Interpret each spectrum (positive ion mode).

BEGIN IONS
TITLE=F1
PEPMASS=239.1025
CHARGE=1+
136.076 100 C8H10NO+
84.081 76 C5H10N+
110.071 65
120.081 60 C8H10N+
182.081 47 C9H12NO3+ (loss of C2H3NO)
70.065 44 C4H8N+
86.096 44 C5H12N+
156.077 42
129.102 38
130.086 33 C6H12NO2+
165.055 32 C9H9O3+ (loss of C2H6N2O)
84.044 24 C4H6NO+
72.081 24 C4H10N+
193.100 23
END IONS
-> Likely Gly-Tyr, NCC(=O)NC(Cc1ccc(O)cc1)C(=O)O or a close isomer (C11H14N2O4, [M+H]+). Likely class: Carboxylic acids and derivatives. Observed at 36 s.
Ranked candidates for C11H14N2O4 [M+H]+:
  Gly-Tyr, NCC(=O)NC(Cc1ccc(O)cc1)C(=O)O: 80%
  none of these: 20%

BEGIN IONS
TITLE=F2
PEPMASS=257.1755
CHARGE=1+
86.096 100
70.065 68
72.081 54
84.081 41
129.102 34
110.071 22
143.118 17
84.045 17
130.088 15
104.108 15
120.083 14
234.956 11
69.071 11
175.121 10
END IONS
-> By mass alone: 86.096 C5H12N+, 84.081 C5H10N+, 72.081 C4H10N+, 70.065 C4H8N+, 69.071 C5H9+. Tentative formulas, best first: C15H21N4+ (49% of fragment height). Observed at 90 s.

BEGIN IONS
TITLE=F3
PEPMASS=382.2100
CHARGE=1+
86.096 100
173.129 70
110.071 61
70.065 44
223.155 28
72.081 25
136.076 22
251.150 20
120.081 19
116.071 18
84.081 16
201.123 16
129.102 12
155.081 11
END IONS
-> By mass alone: 136.076 C8H10NO+, 129.102 C6H13N2O+, 120.081 C8H10N+, 116.071 C5H10NO2+, 86.096 C5H12N+, 84.081 C5H10N+, 72.081 C4H10N+, 70.065 C4H8N+. Observed at 108 s.

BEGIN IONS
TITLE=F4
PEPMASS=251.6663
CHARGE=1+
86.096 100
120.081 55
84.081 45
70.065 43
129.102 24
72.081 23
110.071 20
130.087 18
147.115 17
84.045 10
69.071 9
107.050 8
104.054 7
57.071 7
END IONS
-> Unassigned. Observed at 111 s.

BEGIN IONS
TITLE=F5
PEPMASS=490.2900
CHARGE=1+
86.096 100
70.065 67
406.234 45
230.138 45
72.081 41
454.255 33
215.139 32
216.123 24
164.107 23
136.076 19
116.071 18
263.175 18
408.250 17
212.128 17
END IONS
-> By mass alone: 116.071 C5H10NO2+, 86.096 C5H12N+, 72.081 C4H10N+, 70.065 C4H8N+. Tentative formulas, best first: C26H40N3O6+ (87% of fragment height). Observed at 119 s.

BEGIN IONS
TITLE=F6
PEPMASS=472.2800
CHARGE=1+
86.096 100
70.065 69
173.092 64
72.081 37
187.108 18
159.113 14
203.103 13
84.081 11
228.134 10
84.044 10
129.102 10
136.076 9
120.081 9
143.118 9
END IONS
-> By mass alone: 129.102 C6H13N2O+, 120.081 C8H10N+, 86.096 C5H12N+, 84.081 C5H10N+, 84.044 C4H6NO+, 72.081 C4H10N+, 70.065 C4H8N+. Tentative formulas, best first: C26H38N3O5+ (100% of fragment height). Observed at 124 s.

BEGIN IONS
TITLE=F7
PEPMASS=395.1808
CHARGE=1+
86.096 100 C5H12N+
70.065 51 C4H8N+
120.081 50 C8H10N+
72.081 48 C4H10N+
341.149 28 C19H21N2O4+ (loss of 3 H2O)
234.112 27 C13H16NO3+
116.071 24 C5H10NO2+
359.160 21 C19H23N2O5+ (loss of 2 H2O)
185.165 20 C10H21N2O+
136.076 19 C8H10NO+
198.092 16 C13H12NO+
237.127 14 C17H17O+
84.081 13 C5H10N+
233.165 12 C14H21N2O+
END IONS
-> Likely formula C19H26N2O7 ([M+H]+, ion C19H27N2O7+). Likely class: Carboxylic acids and derivatives. Observed at 125 s.

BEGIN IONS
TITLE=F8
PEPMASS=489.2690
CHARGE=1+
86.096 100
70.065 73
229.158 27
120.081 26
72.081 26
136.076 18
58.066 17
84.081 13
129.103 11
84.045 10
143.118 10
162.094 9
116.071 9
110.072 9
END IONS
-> By mass alone: 143.118 C7H15N2O+, 129.103 C6H13N2O+, 120.081 C8H10N+, 116.071 C5H10NO2+, 86.096 C5H12N+, 84.081 C5H10N+, 84.045 C4H6NO+, 72.081 C4H10N+, 70.065 C4H8N+, 58.066 C3H8N+. Observed at 147 s.

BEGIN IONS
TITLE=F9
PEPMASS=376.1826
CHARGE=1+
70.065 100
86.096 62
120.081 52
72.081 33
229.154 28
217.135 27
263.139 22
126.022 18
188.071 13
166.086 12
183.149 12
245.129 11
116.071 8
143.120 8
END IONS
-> By mass alone: 120.081 C8H10N+, 116.071 C5H10NO2+, 86.096 C5H12N+, 72.081 C4H10N+, 70.065 C4H8N+. Observed at 154 s.

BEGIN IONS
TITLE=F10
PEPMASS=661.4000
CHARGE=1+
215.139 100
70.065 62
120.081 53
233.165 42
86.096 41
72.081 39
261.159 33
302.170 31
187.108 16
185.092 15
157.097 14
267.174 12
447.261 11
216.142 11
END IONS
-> By mass alone: 120.081 C8H10N+, 86.096 C5H12N+, 72.081 C4H10N+, 70.065 C4H8N+. Observed at 172 s.

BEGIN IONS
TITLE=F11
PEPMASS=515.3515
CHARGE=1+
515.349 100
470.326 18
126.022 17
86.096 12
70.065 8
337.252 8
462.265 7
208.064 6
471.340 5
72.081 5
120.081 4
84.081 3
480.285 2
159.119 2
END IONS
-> By mass alone: 120.081 C8H10N+, 86.096 C5H12N+, 84.081 C5H10N+, 72.081 C4H10N+, 70.065 C4H8N+. Observed at 184 s.

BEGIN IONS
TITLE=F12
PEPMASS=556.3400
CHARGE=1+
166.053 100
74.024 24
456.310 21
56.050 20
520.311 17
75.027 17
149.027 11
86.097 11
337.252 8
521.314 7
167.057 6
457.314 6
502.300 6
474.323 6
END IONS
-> By mass alone: 86.097 C5H12N+, 74.024 C2H4NO2+, 56.050 C3H6N+. Observed at 200 s.

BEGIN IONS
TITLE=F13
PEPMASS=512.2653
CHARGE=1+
126.022 100 C2H8NO3S+
208.064 19 C7H14NO4S+
351.231 16 C24H31O2+
353.247 15 C24H33O2+
448.252 14 C25H38NO4S+ (loss of CH2O2 + H2O)
476.245 14 C26H38NO5S+ (loss of 2 H2O)
335.236 14 C24H31O+
494.257 13 C26H40NO6S+ (loss of H2O)
478.261 13
323.236 12 C23H31O+
333.221 12 C24H29O+
145.101 11 C11H13+
369.242 11 C24H33O3+
147.117 10 C11H15+
END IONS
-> Likely formula C26H41NO7S ([M+H]+, ion C26H42NO7S+). Likely class: Steroids and steroid derivatives. Observed at 206 s.

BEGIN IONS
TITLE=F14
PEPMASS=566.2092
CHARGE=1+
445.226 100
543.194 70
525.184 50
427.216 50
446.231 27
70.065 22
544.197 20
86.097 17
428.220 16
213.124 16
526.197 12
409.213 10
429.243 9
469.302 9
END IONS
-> By mass alone: 86.097 C5H12N+, 70.065 C4H8N+. Observed at 225 s.

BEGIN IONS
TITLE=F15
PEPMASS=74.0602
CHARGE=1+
74.060 100 precursor
56.050 48 C3H6N+ (loss of H2O)
57.034 27 C3H5O+ (loss of NH3)
59.522 14
68.527 8
71.030 8
58.030 5 C2H4NO+ (loss of CH4)
60.022 2
60.520 2
72.028 1
67.034 1
END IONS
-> Likely formula C3H7NO ([M+H]+, ion C3H8NO+). Observed at 226 s.
Ranked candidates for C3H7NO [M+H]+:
  Aminoacetone, CC(=O)CN: 13%
  Propanamide, CCC(N)=O: 4%
  3-Aminopropanal, NCCC=O: 3%
  none of these: 80%

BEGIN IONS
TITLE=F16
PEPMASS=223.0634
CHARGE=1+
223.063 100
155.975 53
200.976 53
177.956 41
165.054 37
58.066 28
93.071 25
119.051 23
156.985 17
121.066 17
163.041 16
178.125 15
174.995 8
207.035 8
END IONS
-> Likely metal adduct ion. Observed at 248 s.

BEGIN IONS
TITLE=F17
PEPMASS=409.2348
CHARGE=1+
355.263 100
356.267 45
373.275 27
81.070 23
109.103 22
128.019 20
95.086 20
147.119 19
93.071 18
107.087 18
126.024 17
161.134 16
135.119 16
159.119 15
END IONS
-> By mass alone: 95.086 C7H11+, 93.071 C7H9+, 81.070 C6H9+. Observed at 272 s.

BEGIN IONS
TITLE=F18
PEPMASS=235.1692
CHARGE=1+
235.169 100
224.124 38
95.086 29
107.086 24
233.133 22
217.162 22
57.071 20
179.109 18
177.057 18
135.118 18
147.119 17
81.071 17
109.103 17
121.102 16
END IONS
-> Composition C15H23O2+; not identified further. Observed at 291 s.

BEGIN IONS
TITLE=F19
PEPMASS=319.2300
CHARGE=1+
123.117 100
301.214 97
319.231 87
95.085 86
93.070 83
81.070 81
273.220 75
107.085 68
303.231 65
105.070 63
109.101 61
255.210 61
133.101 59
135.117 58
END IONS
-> By mass alone: 109.101 C8H13+, 107.085 C8H11+, 105.070 C8H9+, 95.085 C7H11+, 93.070 C7H9+, 81.070 C6H9+. Observed at 304 s.

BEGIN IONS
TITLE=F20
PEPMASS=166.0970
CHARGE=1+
124.087 100 C6H10N3+ (loss of C2H2O)
120.081 65
166.097 46 precursor
84.960 30
125.084 26
148.087 19 C8H10N3+ (loss of H2O)
83.060 15 C4H7N2+ (loss of C4H5NO)
107.060 15 C6H7N2+ (loss of C2H5NO)
126.056 14
125.073 14
149.023 14
102.970 11
150.068 10
107.087 9
END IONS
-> Likely formula C8H11N3O ([M+H]+, ion C8H12N3O+). Observed at 311 s.
Ranked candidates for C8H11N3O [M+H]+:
  CC(=O)Nc1cc(C)cc(N)n1 (in silico): 4%
  CC(=O)Nc1c(N)cccc1N (in silico): 3%
  CC(=O)Nc1ccc(C)c(N)n1 (in silico): 3%
  none of these: 90%

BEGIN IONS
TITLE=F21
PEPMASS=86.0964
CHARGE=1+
86.096 100 precursor
59.061 81
69.070 63 C5H9+ (loss of NH3)
70.065 29 C4H8N+ (loss of CH4)
60.045 26
58.066 18 C3H8N+ (loss of C2H4)
57.058 15
69.034 11
68.050 5
53.003 3
68.025 3
57.071 3
56.050 2
72.938 2
END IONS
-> Composition C5H12N+; not identified further. May be an in-source fragment. Observed at 318 s.

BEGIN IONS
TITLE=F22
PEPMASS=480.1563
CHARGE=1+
89.060 100
223.064 94
299.061 93 C16H13NO3S+•
416.188 65
133.086 59
225.042 53
283.174 53
300.061 33
165.091 29 C10H13O2+
91.057 27 C4H11S+
167.055 23
85.076 22 C4H9N2+
224.068 20
177.112 20
END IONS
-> Ion formula probably C23H25F3N3O3S+. Another ion of the same compound would help confirm this. Observed at 338 s.

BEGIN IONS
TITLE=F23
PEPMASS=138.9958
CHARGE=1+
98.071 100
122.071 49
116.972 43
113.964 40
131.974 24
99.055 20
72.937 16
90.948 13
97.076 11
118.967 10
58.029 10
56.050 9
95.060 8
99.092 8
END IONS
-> Unknown. Observed at 340 s.

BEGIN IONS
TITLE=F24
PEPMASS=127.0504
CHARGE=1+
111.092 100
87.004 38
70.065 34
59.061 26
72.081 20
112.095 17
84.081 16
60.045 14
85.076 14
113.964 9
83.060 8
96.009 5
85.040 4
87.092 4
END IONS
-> By mass alone: 83.060 C4H7N2+, 60.045 C2H6NO+. Observed at 462 s.

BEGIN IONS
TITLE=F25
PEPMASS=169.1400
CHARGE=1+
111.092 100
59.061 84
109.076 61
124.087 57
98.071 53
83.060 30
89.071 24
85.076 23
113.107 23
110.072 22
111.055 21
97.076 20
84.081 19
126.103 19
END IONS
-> No confident match or formula. Observed at 464 s.

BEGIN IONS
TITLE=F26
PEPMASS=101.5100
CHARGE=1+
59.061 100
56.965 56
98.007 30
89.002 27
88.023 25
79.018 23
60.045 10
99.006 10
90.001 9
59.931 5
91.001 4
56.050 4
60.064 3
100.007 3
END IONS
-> No annotation. Observed at 468 s.

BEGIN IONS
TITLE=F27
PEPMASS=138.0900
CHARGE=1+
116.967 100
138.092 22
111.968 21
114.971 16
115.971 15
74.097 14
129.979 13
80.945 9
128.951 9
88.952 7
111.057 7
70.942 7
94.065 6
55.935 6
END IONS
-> By mass alone: 94.065 C6H8N+, 74.097 C4H12N+. Observed at 540 s.

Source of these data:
Organism or sample type: Mus musculus
Mass spectrometer: Q Exactive
Study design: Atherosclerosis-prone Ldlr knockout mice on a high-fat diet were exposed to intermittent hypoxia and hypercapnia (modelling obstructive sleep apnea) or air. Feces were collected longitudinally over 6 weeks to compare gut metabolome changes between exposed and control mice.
Medium: high-fat diet
Material: feces
Time: age 15 weeks
Genotype: Ldlr knockout
Health: healthy
Treatment: air (control)
Method: RPLC positive mode Q Exactive
Study: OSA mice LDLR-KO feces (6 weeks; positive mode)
